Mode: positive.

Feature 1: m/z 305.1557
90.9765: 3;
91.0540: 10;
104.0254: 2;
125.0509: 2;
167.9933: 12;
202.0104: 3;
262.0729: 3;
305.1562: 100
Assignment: Tentative composition C12H26NaO7+. This ion alone may not settle the call. RT 704 s.

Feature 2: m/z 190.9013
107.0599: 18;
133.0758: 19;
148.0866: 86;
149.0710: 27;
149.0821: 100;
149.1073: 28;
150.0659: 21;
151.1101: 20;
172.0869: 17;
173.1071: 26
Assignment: No annotation. RT 704 s.

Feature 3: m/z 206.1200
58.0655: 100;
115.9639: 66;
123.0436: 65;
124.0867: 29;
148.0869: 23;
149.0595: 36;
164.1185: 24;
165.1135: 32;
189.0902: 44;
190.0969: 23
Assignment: Small ions: 58.0655 C3H8N+. RT 704 s.

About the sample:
Species: Mus musculus
Instrument: Q Exactive
Preparation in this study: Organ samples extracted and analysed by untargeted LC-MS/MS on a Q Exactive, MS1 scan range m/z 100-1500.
Sample metadata: sex: female
Data set: ABX 3D Mouse Plates 22-28
Tags: 3DMouse
